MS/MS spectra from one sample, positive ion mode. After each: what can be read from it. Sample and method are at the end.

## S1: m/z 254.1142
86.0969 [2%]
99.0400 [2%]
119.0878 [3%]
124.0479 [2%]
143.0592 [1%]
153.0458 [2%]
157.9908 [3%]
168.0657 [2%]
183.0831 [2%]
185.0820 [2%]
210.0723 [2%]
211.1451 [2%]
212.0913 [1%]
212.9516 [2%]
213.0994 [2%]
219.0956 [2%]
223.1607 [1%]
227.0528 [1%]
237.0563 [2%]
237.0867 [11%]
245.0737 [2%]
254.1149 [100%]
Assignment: Tentatively Triamterene, Nc1nc(N)c2nc(-c3ccccc3)c(N)nc2n1 (C12H11N7, [M+H]+). Retention time: 2.7 min.

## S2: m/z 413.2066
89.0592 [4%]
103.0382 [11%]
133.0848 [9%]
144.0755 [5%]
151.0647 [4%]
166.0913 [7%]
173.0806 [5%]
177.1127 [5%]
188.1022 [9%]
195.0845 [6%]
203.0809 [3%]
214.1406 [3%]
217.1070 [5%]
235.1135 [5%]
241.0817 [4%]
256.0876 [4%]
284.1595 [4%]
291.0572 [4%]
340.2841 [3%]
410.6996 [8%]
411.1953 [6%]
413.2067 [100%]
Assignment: Best ion formula, uncertain: C23H29N2O5+. Retention time: 3.3 min.

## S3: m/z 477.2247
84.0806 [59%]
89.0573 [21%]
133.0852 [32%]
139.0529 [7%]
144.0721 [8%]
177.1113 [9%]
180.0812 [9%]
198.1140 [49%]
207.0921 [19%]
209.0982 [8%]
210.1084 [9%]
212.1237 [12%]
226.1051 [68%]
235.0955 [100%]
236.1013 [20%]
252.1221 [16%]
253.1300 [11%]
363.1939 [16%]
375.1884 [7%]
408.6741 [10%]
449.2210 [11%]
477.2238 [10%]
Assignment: Ion C25H29N6O4+, likely [M+H]+ of C25H28N6O4; structure open. This scan alone may not settle the call. Retention time: 3.7 min.
Candidates for C25H28N6O4 [M+H]+, with the chance of each: O=C(O)CCCC(=O)NC1(C(=O)NCc2ccc(-c3ccccc3-c3nn[nH]n3)cc2)CCCC1 (in silico): 10% | other: 90%
Assigned peaks: 84.0806 C5H10N+ | 139.0529 C11H7+ | 180.0812 C13H10N+ | 198.1140 C13H14N2+• | 207.0921 C14H11N2+ | 226.1051 C9H14N4O3+• | 235.0955 C13H15O4+ | 252.1221 C13H18NO4+ | 253.1300 C11H17N4O3+ | 477.2238 C25H29N6O4+ precursor

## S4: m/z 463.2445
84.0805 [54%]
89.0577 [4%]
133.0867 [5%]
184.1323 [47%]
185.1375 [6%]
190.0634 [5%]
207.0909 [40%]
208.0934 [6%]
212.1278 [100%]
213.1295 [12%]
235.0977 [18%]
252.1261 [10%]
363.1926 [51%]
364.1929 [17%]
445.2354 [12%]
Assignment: Ion C25H31N6O3+, likely [M+H]+ of C25H30N6O3; structure open. Retention time: 3.7 min.
Assigned peaks: 84.0805 C5H10N+ | 184.1323 C10H18NO2+ | 207.0909 C14H11N2+ | 212.1278 C11H18NO3+ | 235.0977 C14H11N4+ | 252.1261 C16H16N2O+• | 445.2354 C25H29N6O2+ (loss of H2O)

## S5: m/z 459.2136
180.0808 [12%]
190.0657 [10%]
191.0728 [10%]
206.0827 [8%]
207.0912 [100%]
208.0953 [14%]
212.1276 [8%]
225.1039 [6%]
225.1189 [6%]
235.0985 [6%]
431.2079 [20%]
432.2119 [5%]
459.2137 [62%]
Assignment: Tentatively CCCCc1nc(C)c(CC(=O)O)c(=O)n1Cc1ccc(-c2ccccc2-c2nn[nH]n2)cc1 (C25H26N6O3, [M+H]+). Likely class: Benzene and substituted derivatives. Retention time: 3.8 min.
Candidates for C25H26N6O3 [M+H]+, with the chance of each: CCCCc1nc(C)c(CC(=O)O)c(=O)n1Cc1ccc(-c2ccccc2-c2nn[nH]n2)cc1: 53% | CC(O)CCC1=NC2(CCC(=O)C2)C(=O)N1Cc1ccc(-c2ccccc2-c2nn[nH]n2)cc1 (in silico): 3% | other: 44%
Assigned peaks: 180.0808 C13H10N+ | 190.0657 C14H8N+ | 191.0728 C14H9N+• | 207.0912 C14H11N2+ | 212.1276 C11H18NO3+ | 459.2137 C25H27N6O3+ precursor

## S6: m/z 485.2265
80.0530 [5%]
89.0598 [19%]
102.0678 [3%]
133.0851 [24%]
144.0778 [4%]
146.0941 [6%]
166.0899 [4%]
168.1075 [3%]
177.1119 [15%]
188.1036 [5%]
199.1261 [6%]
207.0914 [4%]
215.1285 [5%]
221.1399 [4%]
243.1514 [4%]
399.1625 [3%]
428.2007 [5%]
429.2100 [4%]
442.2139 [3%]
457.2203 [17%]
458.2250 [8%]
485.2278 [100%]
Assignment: Best ion formula, uncertain: C25H30N6NaO3+. This scan alone may not settle the call. Retention time: 3.8 min.
Assigned peaks: 144.0778 C8H11NNa+ | 146.0941 C8H13NNa+ | 207.0914 C14H11N2+ | 215.1285 C12H15N4+ | 429.2100 C23H28N5NaO2+• | 485.2278 C25H30N6NaO3+ precursor

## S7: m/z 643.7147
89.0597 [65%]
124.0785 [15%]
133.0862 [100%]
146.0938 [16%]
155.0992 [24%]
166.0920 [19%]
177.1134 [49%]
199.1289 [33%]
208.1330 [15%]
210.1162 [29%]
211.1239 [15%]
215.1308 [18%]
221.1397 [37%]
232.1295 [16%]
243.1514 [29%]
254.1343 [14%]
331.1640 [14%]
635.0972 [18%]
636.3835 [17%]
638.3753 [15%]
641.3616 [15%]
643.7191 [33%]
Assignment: Low-mass fragments fit 133.0862 C6H13O3+, 89.0597 C4H9O2+. Often a marker: 133.0862 (polyethylene glycol unit), 89.0597 (polyethylene glycol unit); isomers are possible. No confident formula. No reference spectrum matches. Retention time: 4.0 min.

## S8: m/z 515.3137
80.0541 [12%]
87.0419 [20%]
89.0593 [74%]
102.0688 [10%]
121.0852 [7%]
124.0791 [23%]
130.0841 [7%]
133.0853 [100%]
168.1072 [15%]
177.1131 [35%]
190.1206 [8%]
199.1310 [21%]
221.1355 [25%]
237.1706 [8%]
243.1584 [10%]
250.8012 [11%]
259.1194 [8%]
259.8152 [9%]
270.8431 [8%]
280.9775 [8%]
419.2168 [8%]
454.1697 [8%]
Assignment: Best ion formula, uncertain: C26H47N2O6S+. Another ion of the same compound would help confirm this. Retention time: 4.1 min.
Assigned peaks: 121.0852 C5H13O3+ | 237.1706 C11H25O5+ | 243.1584 C13H23O4+

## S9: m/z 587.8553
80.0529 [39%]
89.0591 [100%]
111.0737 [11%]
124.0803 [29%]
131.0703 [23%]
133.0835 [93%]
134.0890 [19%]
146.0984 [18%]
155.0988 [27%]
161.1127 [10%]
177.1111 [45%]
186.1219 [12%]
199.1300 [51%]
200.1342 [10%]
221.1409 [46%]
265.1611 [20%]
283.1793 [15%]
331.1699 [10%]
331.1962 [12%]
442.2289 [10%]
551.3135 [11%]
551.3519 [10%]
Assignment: Low-mass fragments fit 131.0703 C6H11O3+, 89.0591 C4H9O2+. Often a marker: 89.0591 (polyethylene glycol unit); isomers are possible. No confident formula. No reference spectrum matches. Retention time: 4.2 min.

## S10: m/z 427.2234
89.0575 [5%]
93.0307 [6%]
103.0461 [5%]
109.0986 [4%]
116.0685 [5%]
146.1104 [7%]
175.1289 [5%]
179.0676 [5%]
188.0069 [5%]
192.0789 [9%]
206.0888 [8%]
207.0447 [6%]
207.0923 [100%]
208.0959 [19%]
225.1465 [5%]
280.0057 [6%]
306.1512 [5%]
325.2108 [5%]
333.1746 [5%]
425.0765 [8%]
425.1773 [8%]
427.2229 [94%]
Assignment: Tentatively Pratosartan, CCCc1nc2c(n1Cc1ccc(-c3ccccc3-c3nn[nH]n3)cc1)C(=O)CCCC2 (C25H26N6O, [M+H]+). Likely class: Azoles. Retention time: 4.2 min.
Candidates for C25H26N6O [M+H]+, with the chance of each: Pratosartan, CCCc1nc2c(n1Cc1ccc(-c3ccccc3-c3nn[nH]n3)cc1)C(=O)CCCC2: 61% | other: 39%
Assigned peaks: 179.0676 C6H7N6O+ | 207.0923 C14H11N2+ | 225.1465 C9H17N6O+ | 427.2229 C25H27N6O+ precursor

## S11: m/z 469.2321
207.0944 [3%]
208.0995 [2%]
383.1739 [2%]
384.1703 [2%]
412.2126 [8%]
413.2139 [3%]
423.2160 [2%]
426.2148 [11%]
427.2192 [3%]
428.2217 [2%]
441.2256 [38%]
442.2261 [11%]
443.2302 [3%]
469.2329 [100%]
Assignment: Composition C25H30N6NaO2+; not identified further. Retention time: 4.5 min.

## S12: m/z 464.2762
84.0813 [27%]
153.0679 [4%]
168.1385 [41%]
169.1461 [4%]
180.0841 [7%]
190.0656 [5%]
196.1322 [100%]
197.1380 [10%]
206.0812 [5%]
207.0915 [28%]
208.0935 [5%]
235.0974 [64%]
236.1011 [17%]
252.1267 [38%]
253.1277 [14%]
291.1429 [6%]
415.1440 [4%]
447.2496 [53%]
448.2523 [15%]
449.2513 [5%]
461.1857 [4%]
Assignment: [M+NH4]+ of C25H30N6O2, probably CCCCC(=O)NC1(C(=O)NCc2ccc(-c3ccccc3-c3nn[nH]n3)cc2)CCCC1. Retention time: 4.5 min.
Candidates for C25H30N6O2 [M+NH4]+, with the chance of each: CCCCC(=O)NC1(C(=O)NCc2ccc(-c3ccccc3-c3nn[nH]n3)cc2)CCCC1: 72% | other: 28%
Assigned peaks: 84.0813 C5H10N+ | 168.1385 C10H18NO+ (piece *C1(NC(=O)CCCC)CCCC1) | 190.0656 C14H8N+ | 196.1322 C11H18NO2+ (piece *C(=O)C1(NC(=O)CCCC)CCCC1) | 207.0915 C14H11N2+ | 235.0974 C14H11N4+ (piece *Cc1ccc(-c2ccccc2-c2nn[nH]n2)cc1) | 252.1267 C16H16N2O+• | 447.2496 C25H31N6O2+ (loss of NH3)

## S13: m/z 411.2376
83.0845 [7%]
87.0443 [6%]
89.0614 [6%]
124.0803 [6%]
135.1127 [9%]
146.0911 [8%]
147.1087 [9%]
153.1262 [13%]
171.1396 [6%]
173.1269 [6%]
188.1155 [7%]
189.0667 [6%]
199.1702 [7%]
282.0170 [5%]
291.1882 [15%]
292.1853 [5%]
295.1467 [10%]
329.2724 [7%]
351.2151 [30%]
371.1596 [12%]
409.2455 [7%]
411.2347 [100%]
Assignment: Losses from the precursor: C2H4O2 to 351.2151. Low-mass fragments fit 146.0911 C5H12N3O2+, 87.0443 C4H7O2+, 83.0845 C6H11+. No confident formula. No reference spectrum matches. Retention time: 5.9 min.

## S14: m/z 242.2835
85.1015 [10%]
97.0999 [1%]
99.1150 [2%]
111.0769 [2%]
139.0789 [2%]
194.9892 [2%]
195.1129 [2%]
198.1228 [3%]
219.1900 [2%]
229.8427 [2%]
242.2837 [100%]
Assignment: Composition C16H36N+; not identified further. Retention time: 6.4 min.

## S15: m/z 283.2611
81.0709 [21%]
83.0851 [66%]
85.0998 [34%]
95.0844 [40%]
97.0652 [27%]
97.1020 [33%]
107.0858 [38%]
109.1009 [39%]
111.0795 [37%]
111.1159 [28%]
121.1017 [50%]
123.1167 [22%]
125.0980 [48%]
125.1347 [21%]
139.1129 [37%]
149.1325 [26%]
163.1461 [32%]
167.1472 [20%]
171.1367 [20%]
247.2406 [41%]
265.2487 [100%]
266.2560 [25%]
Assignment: Composition C18H35O2+; not identified further. Retention time: 6.5 min.
Assigned peaks: 83.0851 C6H11+ | 95.0844 C7H11+ (loss of C11H24O2) | 97.0652 C6H9O+ (loss of C12H26O) | 97.1020 C7H13+ (loss of C11H22O2) | 107.0858 C8H11+ (loss of C10H24O2) | 109.1009 C8H13+ (loss of C10H22O2) | 111.0795 C7H11O+ (loss of C11H24O) | 111.1159 C8H15+ (loss of C10H20O2) | 121.1017 C9H13+ (loss of C9H22O2) | 123.1167 C9H15+ (loss of C9H20O2) | 149.1325 C11H17+ (loss of C7H18O2) | 171.1367 C10H19O2+ (loss of C8H16) | 247.2406 C18H31+ (loss of 2 H2O)

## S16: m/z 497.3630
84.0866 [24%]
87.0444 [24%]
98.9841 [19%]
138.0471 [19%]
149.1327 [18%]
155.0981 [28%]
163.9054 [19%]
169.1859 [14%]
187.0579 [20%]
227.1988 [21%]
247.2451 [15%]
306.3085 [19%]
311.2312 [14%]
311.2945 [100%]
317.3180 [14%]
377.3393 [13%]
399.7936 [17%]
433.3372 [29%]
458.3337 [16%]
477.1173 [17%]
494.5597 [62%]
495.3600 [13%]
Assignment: Low-mass fragments fit 149.1327 C11H17+, 87.0444 C4H7O2+. No confident formula. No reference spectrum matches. Retention time: 8.1 min.

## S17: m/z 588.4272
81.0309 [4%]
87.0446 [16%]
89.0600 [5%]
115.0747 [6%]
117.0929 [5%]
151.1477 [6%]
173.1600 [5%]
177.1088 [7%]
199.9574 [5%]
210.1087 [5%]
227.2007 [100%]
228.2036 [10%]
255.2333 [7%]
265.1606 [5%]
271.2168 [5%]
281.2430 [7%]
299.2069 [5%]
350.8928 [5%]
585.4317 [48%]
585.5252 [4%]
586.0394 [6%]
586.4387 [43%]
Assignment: Low-mass fragments fit 151.1477 C11H19+, 87.0446 C4H7O2+. No confident formula. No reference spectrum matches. Retention time: 8.5 min.

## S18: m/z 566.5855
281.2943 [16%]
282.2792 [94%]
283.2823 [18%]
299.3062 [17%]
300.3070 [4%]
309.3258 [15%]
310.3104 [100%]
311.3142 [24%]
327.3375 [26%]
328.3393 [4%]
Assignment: Ranked ion formulas (unconfirmed): C37H76NO2+ 0.36. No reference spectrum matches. Retention time: 9.2 min.

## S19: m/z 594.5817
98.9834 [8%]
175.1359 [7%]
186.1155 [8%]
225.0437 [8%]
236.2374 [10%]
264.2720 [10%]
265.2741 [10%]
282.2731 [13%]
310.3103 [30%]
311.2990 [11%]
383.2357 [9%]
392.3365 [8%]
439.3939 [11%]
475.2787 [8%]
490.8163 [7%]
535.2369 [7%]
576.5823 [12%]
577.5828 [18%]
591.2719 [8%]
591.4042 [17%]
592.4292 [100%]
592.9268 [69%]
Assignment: Best ion formula, uncertain: C38H76NO3+. Much of the strong signal is not assigned to this ion. Retention time: 9.4 min.

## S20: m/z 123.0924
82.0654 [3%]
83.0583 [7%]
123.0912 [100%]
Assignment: Best ion formula, uncertain: C7H11N2+. This scan alone may not settle the call. Retention time: 10.3 min.

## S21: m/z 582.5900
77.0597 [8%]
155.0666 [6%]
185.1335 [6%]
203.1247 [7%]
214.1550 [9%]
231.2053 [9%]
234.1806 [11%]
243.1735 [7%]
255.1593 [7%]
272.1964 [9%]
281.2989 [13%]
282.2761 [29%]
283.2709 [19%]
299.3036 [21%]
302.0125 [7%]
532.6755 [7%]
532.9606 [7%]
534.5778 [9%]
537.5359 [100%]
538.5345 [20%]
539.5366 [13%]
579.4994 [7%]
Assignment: Best ion formula, uncertain: C36H76N3O2+. This scan alone may not settle the call. Retention time: 10.5 min.
Candidates for C36H72N2O2 [M+NH4]+, with the chance of each: N-[2-(hexadecanoylamino)ethyl]octadecanamide, CCCCCCCCCCCCCCCCCC(=O)NCCNC(=O)CCCCCCCCCCCCCCC: 30% | other: 70%
Assigned peaks: 77.0597 C3H9O2+ | 231.2053 C12H27N2O2+ | 299.3036 C18H39N2O+ | 537.5359 C34H69N2O2+ (loss of C2H7N)

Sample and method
Organism or sample type: Homo sapiens
Acquired on: maXis
Study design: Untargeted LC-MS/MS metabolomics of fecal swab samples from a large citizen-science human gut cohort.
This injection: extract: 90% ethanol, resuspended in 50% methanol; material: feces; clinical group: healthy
Title: AmericanGut3K dataset
Accession: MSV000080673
